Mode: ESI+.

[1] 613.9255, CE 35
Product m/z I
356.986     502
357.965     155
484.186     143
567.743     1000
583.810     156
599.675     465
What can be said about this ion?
Reads as inorganic or metal-containing ion. Confidence 0.65. Eluted at 21.8 min.

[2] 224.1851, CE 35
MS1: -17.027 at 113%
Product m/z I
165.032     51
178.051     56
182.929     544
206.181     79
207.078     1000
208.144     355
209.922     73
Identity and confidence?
Tentative composition C10H26NO4+. This ion alone may not settle the call. Much of the strong signal is not assigned to this ion. Eluted at 22.1 min.

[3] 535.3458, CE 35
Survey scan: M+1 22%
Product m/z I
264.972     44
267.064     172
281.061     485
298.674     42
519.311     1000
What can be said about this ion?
Formula candidates: C25H52N4O4PS+ (score 0.19, explains 71%). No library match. Eluted at 22.4 min.

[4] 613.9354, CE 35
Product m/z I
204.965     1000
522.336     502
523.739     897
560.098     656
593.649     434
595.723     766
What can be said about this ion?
Reads as inorganic or metal-containing ion. Confidence 0.65. The spectrum may be mixed. Eluted at 23.0 min.

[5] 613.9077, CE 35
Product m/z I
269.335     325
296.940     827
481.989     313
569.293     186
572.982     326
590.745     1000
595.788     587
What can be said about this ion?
Reads as inorganic or metal-containing ion. Confidence 0.65. The spectrum may be mixed. Eluted at 23.3 min.

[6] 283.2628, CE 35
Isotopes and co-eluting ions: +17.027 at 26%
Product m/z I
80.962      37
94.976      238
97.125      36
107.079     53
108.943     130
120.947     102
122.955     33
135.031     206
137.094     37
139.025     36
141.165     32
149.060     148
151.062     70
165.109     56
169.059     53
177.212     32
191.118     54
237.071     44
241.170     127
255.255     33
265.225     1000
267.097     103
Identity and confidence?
Tentative composition C18H35O2+. Much of the strong signal is not assigned to this ion. Eluted at 24.2 min.

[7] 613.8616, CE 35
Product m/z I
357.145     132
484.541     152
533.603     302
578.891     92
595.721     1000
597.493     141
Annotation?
Reads as inorganic or metal-containing ion. Confidence 0.65. The spectrum may be mixed. Eluted at 25.2 min.

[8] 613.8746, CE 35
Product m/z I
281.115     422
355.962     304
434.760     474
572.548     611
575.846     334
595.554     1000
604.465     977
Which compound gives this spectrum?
Reads as inorganic or metal-containing ion. Confidence 0.65. The spectrum may be mixed. Eluted at 25.3 min.

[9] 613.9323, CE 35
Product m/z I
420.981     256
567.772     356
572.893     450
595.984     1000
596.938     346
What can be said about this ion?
Reads as inorganic or metal-containing ion. Confidence 0.65. The spectrum may be mixed. Eluted at 25.4 min.

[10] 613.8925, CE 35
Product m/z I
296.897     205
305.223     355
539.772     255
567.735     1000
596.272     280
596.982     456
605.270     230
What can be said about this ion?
Reads as inorganic or metal-containing ion. Confidence 0.65. Eluted at 25.9 min.

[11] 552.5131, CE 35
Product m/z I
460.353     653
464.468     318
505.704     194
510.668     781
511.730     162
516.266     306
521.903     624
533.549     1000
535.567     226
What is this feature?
Reads as inorganic or metal-containing ion. Confidence 0.65. Eluted at 26.0 min.

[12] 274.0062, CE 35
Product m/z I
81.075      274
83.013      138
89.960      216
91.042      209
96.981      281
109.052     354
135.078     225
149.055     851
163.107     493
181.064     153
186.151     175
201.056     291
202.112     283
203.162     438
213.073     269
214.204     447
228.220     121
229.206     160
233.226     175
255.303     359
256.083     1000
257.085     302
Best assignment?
No confident formula. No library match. Eluted at 26.2 min.

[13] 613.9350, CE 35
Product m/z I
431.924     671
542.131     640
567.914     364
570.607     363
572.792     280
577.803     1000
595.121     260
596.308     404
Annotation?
Reads as inorganic or metal-containing ion. Confidence 0.65. The spectrum may be mixed. Eluted at 26.4 min.

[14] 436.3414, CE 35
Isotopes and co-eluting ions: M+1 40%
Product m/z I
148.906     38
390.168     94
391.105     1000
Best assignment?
Tentative composition C26H46NO4+. Much of the strong signal is not assigned to this ion. Eluted at 26.8 min.

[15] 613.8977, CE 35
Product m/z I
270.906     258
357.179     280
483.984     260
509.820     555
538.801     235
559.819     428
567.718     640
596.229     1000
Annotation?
Reads as inorganic or metal-containing ion. Confidence 0.65. The spectrum may be mixed. Eluted at 26.9 min.

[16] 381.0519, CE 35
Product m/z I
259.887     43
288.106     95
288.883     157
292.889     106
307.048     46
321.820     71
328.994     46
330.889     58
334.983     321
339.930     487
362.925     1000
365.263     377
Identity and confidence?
Reads as inorganic or metal-containing ion. Confidence 0.65. The spectrum may be mixed. Eluted at 27.0 min.

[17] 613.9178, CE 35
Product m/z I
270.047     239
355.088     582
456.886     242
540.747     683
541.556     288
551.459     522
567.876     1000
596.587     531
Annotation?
Reads as inorganic or metal-containing ion. Confidence 0.65. The spectrum may be mixed. Eluted at 27.8 min.

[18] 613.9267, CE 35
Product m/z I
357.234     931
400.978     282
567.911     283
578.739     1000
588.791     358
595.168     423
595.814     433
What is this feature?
Reads as inorganic or metal-containing ion. Confidence 0.65. Eluted at 27.9 min.

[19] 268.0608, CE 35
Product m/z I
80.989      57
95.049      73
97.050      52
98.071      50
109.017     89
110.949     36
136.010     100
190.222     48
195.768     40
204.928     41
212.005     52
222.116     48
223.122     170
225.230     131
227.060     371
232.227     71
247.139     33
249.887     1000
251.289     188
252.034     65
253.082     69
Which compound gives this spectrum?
No confident formula. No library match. Eluted at 28.0 min.

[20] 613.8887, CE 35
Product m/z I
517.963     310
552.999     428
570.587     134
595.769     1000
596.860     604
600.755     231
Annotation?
Reads as inorganic or metal-containing ion. Confidence 0.65. Eluted at 28.1 min.

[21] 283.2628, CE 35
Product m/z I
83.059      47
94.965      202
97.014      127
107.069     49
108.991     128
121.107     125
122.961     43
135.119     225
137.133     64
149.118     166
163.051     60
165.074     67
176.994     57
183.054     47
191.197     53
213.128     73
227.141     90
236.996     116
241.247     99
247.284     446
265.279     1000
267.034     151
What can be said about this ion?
Tentative composition C18H35O2+. Much of the strong signal is not assigned to this ion. Eluted at 28.2 min.

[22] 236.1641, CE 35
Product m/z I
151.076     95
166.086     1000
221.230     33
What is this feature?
Ion C14H22NO2+, likely [M+H]+ of C14H21NO2; structure open. Confidence 0.73. Eluted at 28.4 min.
Candidates for C14H21NO2 [M+H]+, with the chance of each: 0.29 Padimate A, CCCCCOC(=O)c1ccc(N(C)C)cc1; 0.71 none of these
Annotated peaks: 151.076 = C9H11O2+ loss of C5H11N; 166.086 = C9H12NO2+ loss of C5H10

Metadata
Instrument: LTQ-FT (Thermo Fisher Scientific)
This injection: blank or medium control
Title: LC-MS analysis of parsley
